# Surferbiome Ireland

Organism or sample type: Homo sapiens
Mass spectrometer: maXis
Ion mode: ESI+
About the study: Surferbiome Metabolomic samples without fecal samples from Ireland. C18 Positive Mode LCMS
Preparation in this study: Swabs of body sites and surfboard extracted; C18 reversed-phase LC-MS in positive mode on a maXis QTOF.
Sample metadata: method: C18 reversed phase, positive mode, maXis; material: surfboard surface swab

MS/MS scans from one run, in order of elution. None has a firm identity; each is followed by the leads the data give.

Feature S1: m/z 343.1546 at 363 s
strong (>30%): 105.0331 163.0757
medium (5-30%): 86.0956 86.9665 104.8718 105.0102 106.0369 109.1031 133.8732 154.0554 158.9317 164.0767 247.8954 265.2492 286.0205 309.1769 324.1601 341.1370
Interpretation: [M+H]+ of C20H22O5; best candidate, uncertain: Di(propylene glycol) dibenzoate, CC(COCC(C)OC(=O)c1ccccc1)OC(=O)c1ccccc1. Likely class: Benzene and substituted derivatives.
Peak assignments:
- 105.0331: C7H5O+
- 163.0757: C10H11O2+ loss of C10H12O3
Structure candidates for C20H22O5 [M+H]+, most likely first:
- Di(propylene glycol) dibenzoate, CC(COCC(C)OC(=O)c1ccccc1)OC(=O)c1ccccc1 0.63
- 2-(2-benzoyloxypropoxy)propyl benzoate, CC(COC(=O)c1ccccc1)OCC(C)OC(=O)c1ccccc1 0.09
- 3-(3-benzoyloxypropoxy)propyl benzoate, O=C(OCCCOCCCOC(=O)c1ccccc1)c1ccccc1 0.07
- not listed 0.21

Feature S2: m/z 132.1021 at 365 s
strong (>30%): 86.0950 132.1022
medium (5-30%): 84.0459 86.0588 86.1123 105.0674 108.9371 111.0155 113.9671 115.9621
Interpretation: The ion is C6H14NO2+. This scan alone may not settle the call.

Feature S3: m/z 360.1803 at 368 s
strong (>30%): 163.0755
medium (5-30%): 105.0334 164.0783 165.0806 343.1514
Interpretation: Ion formula probably C20H26NO5+. Another ion of the same compound would help confirm this.
Peak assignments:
- 105.0334: C7H5O+
- 163.0755: C10H11O2+ loss of C10H15NO3

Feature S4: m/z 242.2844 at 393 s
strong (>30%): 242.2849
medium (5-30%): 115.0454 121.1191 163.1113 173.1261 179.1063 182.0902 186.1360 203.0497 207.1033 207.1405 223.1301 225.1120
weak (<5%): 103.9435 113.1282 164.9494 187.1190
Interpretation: Ion formula probably C16H36N+. Some main peaks are unassigned, so the spectrum may be mixed.

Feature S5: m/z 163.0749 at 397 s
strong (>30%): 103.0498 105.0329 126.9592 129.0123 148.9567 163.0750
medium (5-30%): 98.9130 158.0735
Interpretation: Ion formula probably C10H11O2+. May be an in-source fragment. Some main peaks are unassigned, so the spectrum may be mixed.

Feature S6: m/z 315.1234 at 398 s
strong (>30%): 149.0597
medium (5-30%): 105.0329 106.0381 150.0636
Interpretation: C18H19O5+; most likely C18H18O5 as [M+H]+. No structure assigned. This scan alone may not settle the call.
Peak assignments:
- 105.0329: C7H5O+
- 149.0597: C9H9O2+ loss of C9H10O3
Structure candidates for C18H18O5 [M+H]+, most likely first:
- Diethylene glycol dibenzoate, O=C(OCCOCCOC(=O)c1ccccc1)c1ccccc1 0.15
- not listed 0.85

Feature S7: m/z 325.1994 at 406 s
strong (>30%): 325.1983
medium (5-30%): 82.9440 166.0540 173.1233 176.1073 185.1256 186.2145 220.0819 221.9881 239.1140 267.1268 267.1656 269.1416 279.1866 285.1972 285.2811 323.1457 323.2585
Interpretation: Ion formula probably C16H30NaO5+. Another ion of the same compound would help confirm this. Some main peaks are unassigned, so the spectrum may be mixed.

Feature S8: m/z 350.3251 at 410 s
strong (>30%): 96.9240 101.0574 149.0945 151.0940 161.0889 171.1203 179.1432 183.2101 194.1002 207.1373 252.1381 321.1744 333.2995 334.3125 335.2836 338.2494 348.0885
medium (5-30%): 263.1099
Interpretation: Ion formula probably C19H44NO4+. This scan alone may not settle the call. Some main peaks are unassigned, so the spectrum may be mixed.

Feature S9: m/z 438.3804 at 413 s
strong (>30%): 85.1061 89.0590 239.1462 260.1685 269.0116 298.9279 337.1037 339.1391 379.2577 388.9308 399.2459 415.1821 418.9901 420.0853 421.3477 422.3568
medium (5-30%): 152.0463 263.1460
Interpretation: Ion formula probably C23H52NO6+. This scan alone may not settle the call. Some main peaks are unassigned, so the spectrum may be mixed.

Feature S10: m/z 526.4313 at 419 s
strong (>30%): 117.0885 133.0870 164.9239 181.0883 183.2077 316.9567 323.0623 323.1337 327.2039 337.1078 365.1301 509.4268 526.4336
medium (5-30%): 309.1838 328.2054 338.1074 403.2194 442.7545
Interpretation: Ion formula probably C27H60NO8+. This scan alone may not settle the call. Some main peaks are unassigned, so the spectrum may be mixed.

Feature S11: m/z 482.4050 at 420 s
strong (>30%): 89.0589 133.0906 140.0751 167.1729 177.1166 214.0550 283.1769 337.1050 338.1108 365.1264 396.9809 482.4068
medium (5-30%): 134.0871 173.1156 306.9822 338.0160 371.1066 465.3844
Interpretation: Ion formula probably C25H56NO7+. This spectrum alone may not be enough to confirm it. Some main peaks are unassigned, so the spectrum may be mixed.

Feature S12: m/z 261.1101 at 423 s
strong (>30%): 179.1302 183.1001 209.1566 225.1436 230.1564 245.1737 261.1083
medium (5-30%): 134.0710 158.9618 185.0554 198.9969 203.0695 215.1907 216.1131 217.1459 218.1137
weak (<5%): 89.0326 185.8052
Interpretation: Ion formula probably C13H18NaO4+. Another ion of the same compound would help confirm this.

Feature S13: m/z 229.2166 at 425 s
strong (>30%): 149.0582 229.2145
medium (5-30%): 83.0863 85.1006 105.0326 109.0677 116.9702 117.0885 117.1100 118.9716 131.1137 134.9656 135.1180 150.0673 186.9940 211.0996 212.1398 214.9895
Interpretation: Fragments with one fitting formula: 85.1006 C6H13+, 83.0863 C6H11+.

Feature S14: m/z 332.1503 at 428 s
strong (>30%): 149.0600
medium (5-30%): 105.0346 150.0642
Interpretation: [M+NH4]+ of C18H18O5; best candidate, uncertain: Diethylene glycol dibenzoate, O=C(OCCOCCOC(=O)c1ccccc1)c1ccccc1. Likely class: Benzene and substituted derivatives. This scan alone may not settle the call.
Peak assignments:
- 149.0600: C9H9O2+ loss of C9H13NO3
Structure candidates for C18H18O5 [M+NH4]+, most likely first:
- Diethylene glycol dibenzoate, O=C(OCCOCCOC(=O)c1ccccc1)c1ccccc1 0.64
- not listed 0.36

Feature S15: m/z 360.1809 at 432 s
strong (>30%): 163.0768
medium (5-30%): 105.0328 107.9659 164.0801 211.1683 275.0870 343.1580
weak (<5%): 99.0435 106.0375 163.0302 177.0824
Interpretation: Ion formula probably C20H26NO5+. This scan alone may not settle the call.

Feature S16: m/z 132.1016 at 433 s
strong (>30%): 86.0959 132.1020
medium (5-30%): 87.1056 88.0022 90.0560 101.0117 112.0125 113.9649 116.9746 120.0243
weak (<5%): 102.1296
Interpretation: The ion is C6H14NO2+. This scan alone may not settle the call.

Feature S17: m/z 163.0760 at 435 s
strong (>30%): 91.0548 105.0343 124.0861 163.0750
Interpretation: C10H11O2+; most likely C10H10O2 as [M+H]+. No structure assigned.

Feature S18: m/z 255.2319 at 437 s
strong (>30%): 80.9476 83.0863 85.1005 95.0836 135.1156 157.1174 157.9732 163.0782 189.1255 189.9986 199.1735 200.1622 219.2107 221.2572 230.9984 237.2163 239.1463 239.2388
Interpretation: C16H31O2+; most likely C16H30O2 as [M+H]+. No structure assigned. Some main peaks are unassigned, so the spectrum may be mixed.

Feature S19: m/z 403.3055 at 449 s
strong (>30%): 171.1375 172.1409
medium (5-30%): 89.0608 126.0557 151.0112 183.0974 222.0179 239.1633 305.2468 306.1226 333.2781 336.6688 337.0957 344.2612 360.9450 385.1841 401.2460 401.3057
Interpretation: Ion formula probably C22H43O6+. Some main peaks are unassigned, so the spectrum may be mixed.

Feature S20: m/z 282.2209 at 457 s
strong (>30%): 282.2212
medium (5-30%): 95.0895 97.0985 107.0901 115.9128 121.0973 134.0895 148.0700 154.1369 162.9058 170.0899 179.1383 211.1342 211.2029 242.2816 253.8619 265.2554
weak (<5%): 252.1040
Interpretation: Ion formula probably C20H28N+. This scan alone may not settle the call. Some main peaks are unassigned, so the spectrum may be mixed.

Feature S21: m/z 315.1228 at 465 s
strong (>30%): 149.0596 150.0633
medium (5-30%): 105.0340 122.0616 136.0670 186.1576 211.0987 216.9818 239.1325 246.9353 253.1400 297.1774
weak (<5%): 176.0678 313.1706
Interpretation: Tentatively Diethylene glycol dibenzoate, O=C(OCCOCCOC(=O)c1ccccc1)c1ccccc1 or a related isomer (C18H18O5, [M+H]+). This scan alone may not settle the call.
Peak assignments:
- 105.0340: C7H5O+
- 149.0596: C9H9O2+ loss of C9H10O3
Structure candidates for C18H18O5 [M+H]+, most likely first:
- Diethylene glycol dibenzoate, O=C(OCCOCCOC(=O)c1ccccc1)c1ccccc1 0.31
- not listed 0.69

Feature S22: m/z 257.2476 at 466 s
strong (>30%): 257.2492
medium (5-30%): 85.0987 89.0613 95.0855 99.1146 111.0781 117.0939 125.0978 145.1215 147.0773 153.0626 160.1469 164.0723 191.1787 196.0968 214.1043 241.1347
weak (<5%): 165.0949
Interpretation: C16H33O2+; most likely C16H32O2 as [M+H]+. No structure assigned.

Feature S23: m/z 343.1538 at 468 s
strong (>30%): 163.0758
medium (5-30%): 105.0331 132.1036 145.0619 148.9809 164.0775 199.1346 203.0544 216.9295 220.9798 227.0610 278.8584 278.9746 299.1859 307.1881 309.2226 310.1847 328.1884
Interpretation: Likely Di(propylene glycol) dibenzoate, CC(COCC(C)OC(=O)c1ccccc1)OC(=O)c1ccccc1 or a close isomer (C20H22O5, [M+H]+).
Peak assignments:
- 105.0331: C7H5O+
- 163.0758: C10H11O2+ loss of C10H12O3
Structure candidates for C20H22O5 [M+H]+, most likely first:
- Di(propylene glycol) dibenzoate, CC(COCC(C)OC(=O)c1ccccc1)OC(=O)c1ccccc1 0.43
- not listed 0.57

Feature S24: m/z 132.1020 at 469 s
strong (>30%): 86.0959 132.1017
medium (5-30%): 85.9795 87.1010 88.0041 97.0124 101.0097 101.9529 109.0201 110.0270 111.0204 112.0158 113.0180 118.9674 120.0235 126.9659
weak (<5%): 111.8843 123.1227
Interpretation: C6H14NO2+; most likely C6H13NO2 as [M+H]+. No structure assigned.

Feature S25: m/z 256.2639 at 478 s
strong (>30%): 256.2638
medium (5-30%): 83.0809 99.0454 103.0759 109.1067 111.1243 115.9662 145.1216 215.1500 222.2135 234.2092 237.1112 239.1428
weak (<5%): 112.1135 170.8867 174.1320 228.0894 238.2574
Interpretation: Ion formula probably C16H34NO+.
